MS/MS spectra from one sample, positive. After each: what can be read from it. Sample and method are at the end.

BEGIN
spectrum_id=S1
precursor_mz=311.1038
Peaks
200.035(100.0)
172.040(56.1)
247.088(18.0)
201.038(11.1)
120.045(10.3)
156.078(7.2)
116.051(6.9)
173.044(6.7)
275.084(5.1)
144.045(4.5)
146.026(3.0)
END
Likely formula C17H14N2O4 ([M+H]+, ion C17H15N2O4+). (p = 0.80). Retention time: 259 s.
Assigned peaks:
120.045: C7H6NO+ (loss of C10H9NO3)
144.045: C9H6NO+ (loss of C8H9NO3)
172.040: C10H6NO2+ (loss of C7H9NO2)
200.035: C11H6NO3+ (loss of C6H9NO)
247.088: C16H11N2O+ (loss of CH2O2 + H2O)
275.084: C17H11N2O2+ (loss of 2 H2O)
Structure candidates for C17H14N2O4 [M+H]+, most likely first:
4-oxo-4-[2-(phenylcarbamoyl)anilino]but-2-enoic acid, O=C(O)C=CC(=O)Nc1ccccc1C(=O)Nc1ccccc1 15%
4-oxo-4-[3-(phenylcarbamoyl)anilino]but-2-enoic acid, O=C(O)C=CC(=O)Nc1cccc(C(=O)Nc2ccccc2)c1 3%
none of these 82%

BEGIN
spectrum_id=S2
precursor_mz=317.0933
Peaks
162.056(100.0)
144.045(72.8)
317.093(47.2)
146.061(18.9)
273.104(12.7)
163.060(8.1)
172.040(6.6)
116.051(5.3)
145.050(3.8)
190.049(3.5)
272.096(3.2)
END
Likely formula C19H12N2O3 ([M+H]+, ion C19H13N2O3+). (p = 0.86). Retention time: 246 s.
Assigned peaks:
116.051: C8H6N+
144.045: C9H6NO+ (loss of C10H7NO2)
146.061: C9H8NO+ (loss of C10H5NO2)
162.056: C9H8NO2+ (loss of C10H5NO)
172.040: C10H6NO2+ (loss of C9H7NO)
273.104: C18H13N2O+ (loss of CO2)
317.093: precursor
Structure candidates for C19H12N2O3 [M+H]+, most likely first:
bis(8-hydroxyquinolin-2-yl)methanone, O=C(c1ccc2cccc(O)c2n1)c1ccc2cccc(O)c2n1 28%
bis(5-hydroxyisoquinolin-1-yl)methanone, O=C(c1nccc2c(O)cccc12)c1nccc2c(O)cccc12 10%
bis(3-hydroxyquinolin-2-yl)methanone, O=C(c1nc2ccccc2cc1O)c1nc2ccccc2cc1O 10%
none of these 52%

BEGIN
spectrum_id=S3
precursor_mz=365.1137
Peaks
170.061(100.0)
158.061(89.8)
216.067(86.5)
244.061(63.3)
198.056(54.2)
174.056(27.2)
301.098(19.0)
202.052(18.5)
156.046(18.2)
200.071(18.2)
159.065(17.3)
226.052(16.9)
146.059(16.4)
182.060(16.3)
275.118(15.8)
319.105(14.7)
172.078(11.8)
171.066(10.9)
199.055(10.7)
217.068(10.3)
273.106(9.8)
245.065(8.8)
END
Likely formula C20H16N2O5 ([M+H]+, ion C20H17N2O5+). (p = 0.76). Retention time: 254 s.
Assigned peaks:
156.046: C10H6NO+
158.061: C10H8NO+
170.061: C11H8NO+ (loss of C9H9NO4)
172.078: C11H10NO+ (loss of C9H7NO4)
174.056: C10H8NO2+ (loss of C10H9NO3)
182.060: C12H8NO+ (loss of C8H9NO4)
198.056: C12H8NO2+ (loss of C8H9NO3)
200.071: C12H10NO2+ (loss of C8H7NO3)
202.052: C11H8NO3+ (loss of C9H9NO2)
216.067: C12H10NO3+ (loss of C8H7NO2)
226.052: C13H8NO3+ (loss of C7H9NO2)
244.061: C13H10NO4+ (loss of C7H7NO)
273.106: C18H13N2O+ (loss of C2H4O4)
301.098: C19H13N2O2+ (loss of CH2O2 + H2O)

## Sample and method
Source given for the study: food metagenome
Mass spectrometer: maXis
Sample: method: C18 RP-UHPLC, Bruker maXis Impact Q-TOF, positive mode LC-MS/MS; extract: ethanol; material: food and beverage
Study: Global Foodomics dataset 3500
